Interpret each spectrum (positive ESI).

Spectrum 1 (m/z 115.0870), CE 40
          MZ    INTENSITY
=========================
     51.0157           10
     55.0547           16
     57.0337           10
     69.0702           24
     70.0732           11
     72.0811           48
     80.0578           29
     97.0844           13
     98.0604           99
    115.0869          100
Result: Mass differences fit NH3 to 98.0604, HNCO to 72.0811. Ranked ion formulas (unconfirmed): C5H11N2O+ (score 0.90, explains 65%). The first would be C5H10N2O as [M+H]+. Assuming C5H11N2O+: fragment formulas: 98.0604 C5H8NO+, 72.0811 C4H10N+, 57.0337 C3H5O+, 55.0547 C4H7+. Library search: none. The spectrum may be mixed. It comes off at 1445 s.

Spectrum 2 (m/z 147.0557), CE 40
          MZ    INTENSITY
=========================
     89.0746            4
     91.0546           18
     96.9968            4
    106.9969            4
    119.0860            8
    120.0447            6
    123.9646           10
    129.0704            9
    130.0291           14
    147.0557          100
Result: Likely formula C8H6N2O ([M+H]+, ion C8H7N2O+). The spectrum may be mixed. It comes off at 1446 s.

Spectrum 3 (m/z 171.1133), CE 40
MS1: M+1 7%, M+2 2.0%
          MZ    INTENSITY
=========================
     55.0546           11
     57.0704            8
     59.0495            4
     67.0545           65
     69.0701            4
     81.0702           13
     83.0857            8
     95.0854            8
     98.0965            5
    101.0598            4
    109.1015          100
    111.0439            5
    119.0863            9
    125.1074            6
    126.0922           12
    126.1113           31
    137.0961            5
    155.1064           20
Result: Ion formula C8H15N2O2+; adduct and structure open. It comes off at 1447 s.

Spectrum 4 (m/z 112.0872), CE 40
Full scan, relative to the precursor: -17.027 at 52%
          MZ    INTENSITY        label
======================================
     70.0658           42 C4H8N+ (CH2N2 lost)
     95.0602           77 C5H7N2+ (NH3 lost)
     99.9546           37
    112.0866          100 C5H10N3+ precursor
Result: Likely formula C5H9N3 ([M+H]+, ion C5H10N3+). It comes off at 1438 s.
Chance of each structure for C5H9N3 [M+H]+: 22% Betazole, NCCc1ccn[nH]1 | 78% none of these

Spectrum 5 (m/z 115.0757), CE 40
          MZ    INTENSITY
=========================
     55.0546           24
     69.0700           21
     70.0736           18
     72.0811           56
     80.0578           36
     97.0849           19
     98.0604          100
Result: Likely formula C6H10O2 ([M+H]+, ion C6H11O2+). The spectrum may be mixed. It comes off at 1445 s.

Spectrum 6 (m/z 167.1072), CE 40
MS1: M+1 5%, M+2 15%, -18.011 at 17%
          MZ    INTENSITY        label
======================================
     79.0546           30 C6H7+ (C4H8O2 lost)
     81.0702           19 C6H9+ (C4H6O2 lost)
     83.0495           22 C5H7O+ (C5H8O lost)
     89.0601           73
     93.0701           37 C7H9+ (C3H6O2 lost)
     95.0496           20 C6H7O+ (C4H8O lost)
     97.0650           15 C6H9O+ (C4H6O lost)
    107.0857           67 C8H11+ (C2H4O2 lost)
    109.0649           53 C7H9O+ (C3H6O lost)
    111.0805           20 C7H11O+ (C3H4O lost)
    121.1015           35 C9H13+ (CH2O2 lost)
    125.0965           18 C8H13O+ (C2H2O lost)
    131.0856           16 C10H11+ (2 H2O lost)
    139.1235           20
    149.0237           63
    149.0964           48 C10H13O+ (H2O lost)
    151.0968           34
    167.1068          100 C10H15O2+ precursor
Result: Likely formula C10H14O2 ([M+H]+, ion C10H15O2+). It comes off at 1443 s.

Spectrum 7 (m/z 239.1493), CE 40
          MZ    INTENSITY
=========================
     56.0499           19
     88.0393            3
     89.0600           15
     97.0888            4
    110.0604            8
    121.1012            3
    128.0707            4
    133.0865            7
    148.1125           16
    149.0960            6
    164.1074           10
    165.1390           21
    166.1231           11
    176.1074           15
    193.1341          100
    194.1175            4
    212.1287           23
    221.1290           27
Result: Fragments with one fitting formula: 166.1231 C10H16NO+, 165.1390 C10H17N2+, 164.1074 C10H14NO+, 133.0865 C6H13O3+, 110.0604 C6H8NO+, 89.0600 C4H9O2+, 56.0499 C3H6N+. Often a marker: 89.0600 (polyethylene glycol unit); isomers are possible. Formula: undetermined. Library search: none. The spectrum may be mixed. It comes off at 1441 s.

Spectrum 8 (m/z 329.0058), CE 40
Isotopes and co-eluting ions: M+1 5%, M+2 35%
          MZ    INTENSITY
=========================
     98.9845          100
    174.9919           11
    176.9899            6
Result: Ion formula C9H19Cl3O4P+; adduct and structure open. Likely class: Organic phosphoric acids and derivatives. The selected precursor is its M+2 isotope peak. It comes off at 1442 s.

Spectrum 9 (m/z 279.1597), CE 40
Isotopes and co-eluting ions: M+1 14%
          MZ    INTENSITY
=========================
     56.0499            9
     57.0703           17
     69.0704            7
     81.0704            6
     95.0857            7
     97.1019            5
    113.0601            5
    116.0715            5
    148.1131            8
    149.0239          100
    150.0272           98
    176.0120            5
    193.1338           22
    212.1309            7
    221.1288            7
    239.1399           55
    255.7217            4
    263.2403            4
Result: Likely formula C16H22O4 ([M+H]+, ion C16H23O4+). Much of the strong signal is not assigned to this ion. It comes off at 1439 s.

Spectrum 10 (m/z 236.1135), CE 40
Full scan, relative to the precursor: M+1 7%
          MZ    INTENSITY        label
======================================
     57.0703           22      C4H9+
    146.9891           47
    159.0659          100 C7H11O4+ (C2H7NO2 lost)
    219.0489           18
Result: Tentatively triacetin, CC(=O)OCC(COC(C)=O)OC(C)=O or a related isomer (C9H14O6, [M+NH4]+). It comes off at 1440 s.
Chance of each structure for C9H14O6 [M+NH4]+: 41% triacetin, CC(=O)OCC(COC(C)=O)OC(C)=O | 59% none of these

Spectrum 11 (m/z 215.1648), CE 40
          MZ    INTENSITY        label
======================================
     57.0704           23      C4H9+
     69.0700           16      C5H9+
     71.0493           17     C4H7O+
     81.0704           18      C6H9+
     91.9546           18
     95.0863           21     C7H11+
    108.9808           36
    121.0289           22
    125.1079           19
    126.0111           14
    126.9913           18
    127.1125          100 C8H15O+ (C4H8O2 lost)
    159.1182           15
    169.0863           17
Result: Likely formula C12H22O3 ([M+H]+, ion C12H23O3+). The spectrum may be mixed. It comes off at 1442 s.
Chance of each structure for C12H22O3 [M+H]+: 11% CCCCCCCC(=O)OCC=CCO (in silico) | 89% none of these

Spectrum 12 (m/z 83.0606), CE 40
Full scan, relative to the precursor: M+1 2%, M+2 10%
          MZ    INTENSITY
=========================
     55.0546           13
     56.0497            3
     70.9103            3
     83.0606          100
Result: Likely formula C4H6N2 ([M+H]+, ion C4H7N2+). It comes off at 1441 s.

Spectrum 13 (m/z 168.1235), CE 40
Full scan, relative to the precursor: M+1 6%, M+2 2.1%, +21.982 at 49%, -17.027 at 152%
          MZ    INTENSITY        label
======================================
     89.0599          100 C4H9O2+ (C2H9NO2 lost)
     98.0603            4
    123.0112            7
    133.0864            9 C6H13O3+ (H2O + NH3 lost)
    151.0969           49 C6H15O4+ (NH3 lost)
Result: Tentatively Triethylene glycol, OCCOCCOCCO or a related isomer (C6H14O4, [M+NH4]+). Likely class: Organooxygen compounds. It comes off at 1441 s.
Chance of each structure for C6H14O4 [M+NH4]+: 49% Triethylene glycol, OCCOCCOCCO | 51% none of these

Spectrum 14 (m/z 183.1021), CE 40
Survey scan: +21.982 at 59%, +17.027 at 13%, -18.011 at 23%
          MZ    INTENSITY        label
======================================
     57.0701           16      C4H9+
     69.0702           28      C5H9+
     71.0493           14     C4H7O+
     81.0701           16      C6H9+
     95.0498           15 C6H7O+ (C4H8O2 lost)
     95.0855           44 C7H11+ (C3H4O3 lost)
     97.0286           27 C5H5O2+ (C5H10O lost)
     98.9844          100
     99.0441           38 C5H7O2+ (C5H8O lost)
    105.0338           47 C7H5O+ (C3H10O2 lost)
    109.1013           22 C8H13+ (C2H2O3 lost)
    113.0962           16 C7H13O+ (C3H2O2 lost)
    123.0809           35 C8H11O+ (C2H4O2 lost)
    123.1170           18
    127.0159           32
    137.0961           16 C9H13O+ (CH2O2 lost)
    155.1069           34 C9H15O2+ (CO lost)
    183.1018           53 C10H15O3+ precursor
Result: Ion formula C10H15O3+; adduct and structure open. It comes off at 1445 s.

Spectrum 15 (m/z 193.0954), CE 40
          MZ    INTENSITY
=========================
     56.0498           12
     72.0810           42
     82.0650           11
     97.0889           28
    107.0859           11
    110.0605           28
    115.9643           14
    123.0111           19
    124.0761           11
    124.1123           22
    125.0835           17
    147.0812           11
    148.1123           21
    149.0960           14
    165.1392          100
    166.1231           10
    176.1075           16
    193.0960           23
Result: Ion formula C8H14N2NaO2+; adduct and structure open. Another ion of the same compound would help confirm this. The spectrum may be mixed. It comes off at 1446 s.

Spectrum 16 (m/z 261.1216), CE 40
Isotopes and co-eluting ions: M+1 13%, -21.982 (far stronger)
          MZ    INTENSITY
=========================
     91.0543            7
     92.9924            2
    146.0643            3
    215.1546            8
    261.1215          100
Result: Best ion formula, uncertain: C12H18N2NaO3+. A better scan would help confirm this. It comes off at 1438 s.

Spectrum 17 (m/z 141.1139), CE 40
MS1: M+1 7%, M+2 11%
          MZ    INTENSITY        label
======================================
     55.9598            8
     85.0762           33 C4H9N2+ (C2H4N2 lost)
     98.0717           19 C4H8N3+ (C2H5N lost)
    112.0872           75 C5H10N3+ (CH3N lost)
    141.1138          100 C6H13N4+ precursor
Result: [M+H]+ of C6H12N4; probably Methenamine, C1N2CN3CN1CN(C2)C3 or a near isomer. It comes off at 1442 s.
Chance of each structure for C6H12N4 [M+H]+: 40% Methenamine, C1N2CN3CN1CN(C2)C3 | 3% 1,3,5-triazatricyclo[3.3.1.03,7]nonan-7-amine, NC12CN3CN(CN1C3)C2 | 3% 1,2,3,4,5,6,7,8-octahydropyrazino[2,3-b]pyrazine, C1CNC2=C(N1)NCCN2 | 54% none of these

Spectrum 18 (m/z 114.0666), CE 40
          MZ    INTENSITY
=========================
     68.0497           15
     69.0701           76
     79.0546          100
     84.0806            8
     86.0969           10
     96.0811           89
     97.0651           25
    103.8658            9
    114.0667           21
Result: Best ion formula, uncertain: C4H8N3O+. The spectrum may be mixed. It comes off at 1439 s.

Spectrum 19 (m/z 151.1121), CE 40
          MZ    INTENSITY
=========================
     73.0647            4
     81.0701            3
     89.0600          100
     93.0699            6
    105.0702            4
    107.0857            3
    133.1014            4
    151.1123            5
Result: Ion formula C10H15O+; adduct and structure open. Much of the strong signal is not assigned to this ion. The spectrum may be mixed. It comes off at 1444 s.

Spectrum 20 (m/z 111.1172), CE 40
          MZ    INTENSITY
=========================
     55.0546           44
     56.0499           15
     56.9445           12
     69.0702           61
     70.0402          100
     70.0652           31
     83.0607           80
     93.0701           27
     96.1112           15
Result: Mass differences fit C3H6 to 69.0702, C4H8 to 55.0546. Fragments with one fitting formula: 69.0702 C5H9+, 55.0546 C4H7+. Formula: undetermined. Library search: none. The spectrum may be mixed. It comes off at 1443 s.

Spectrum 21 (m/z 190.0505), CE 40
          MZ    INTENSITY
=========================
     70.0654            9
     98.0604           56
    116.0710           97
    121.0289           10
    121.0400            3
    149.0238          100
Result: Best ion formula, uncertain: C10H8NO3+. The spectrum may be mixed. It comes off at 1444 s.

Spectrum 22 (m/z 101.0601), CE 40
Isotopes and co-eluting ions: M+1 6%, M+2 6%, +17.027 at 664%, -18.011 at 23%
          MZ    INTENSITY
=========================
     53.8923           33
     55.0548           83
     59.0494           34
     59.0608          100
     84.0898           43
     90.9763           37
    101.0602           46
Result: Ion formula C5H9O2+; adduct and structure open. A better scan would help confirm this. It comes off at 1445 s.

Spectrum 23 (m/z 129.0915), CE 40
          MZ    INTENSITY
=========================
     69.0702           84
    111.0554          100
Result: Ion formula C7H13O2+; adduct and structure open. The spectrum may be mixed. It comes off at 1440 s.

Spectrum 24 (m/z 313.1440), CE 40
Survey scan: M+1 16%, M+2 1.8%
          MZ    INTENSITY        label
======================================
     56.0499            3
     91.0545          100      C7H7+
    105.0452            4
    149.0238           37    C8H5O3+
    165.1390            4
    176.1077            4
    193.1341           16
Result: Best ion formula, uncertain: C19H21O4+. Another ion of the same compound would help confirm this. It comes off at 1442 s.

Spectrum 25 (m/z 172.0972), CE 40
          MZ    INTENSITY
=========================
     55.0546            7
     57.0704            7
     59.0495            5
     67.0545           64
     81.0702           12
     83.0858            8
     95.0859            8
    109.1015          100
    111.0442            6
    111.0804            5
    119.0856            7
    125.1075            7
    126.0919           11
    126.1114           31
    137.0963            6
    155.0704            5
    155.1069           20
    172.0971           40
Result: Ion formula C8H14NO3+; adduct and structure open. The spectrum may be mixed. It comes off at 1444 s.

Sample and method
MS platform: Thermo Q Exactive HF-X Orbitrap
Study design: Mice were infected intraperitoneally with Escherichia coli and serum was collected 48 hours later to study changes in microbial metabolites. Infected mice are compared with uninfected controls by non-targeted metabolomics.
Run details: run type: pooled QC; method: positive ion data-dependent MS/MS; material: Blood (serum); chromatography: HILIC; SeQuant ZIC- pHILIC (150 x 2.1mm,5um)
Project: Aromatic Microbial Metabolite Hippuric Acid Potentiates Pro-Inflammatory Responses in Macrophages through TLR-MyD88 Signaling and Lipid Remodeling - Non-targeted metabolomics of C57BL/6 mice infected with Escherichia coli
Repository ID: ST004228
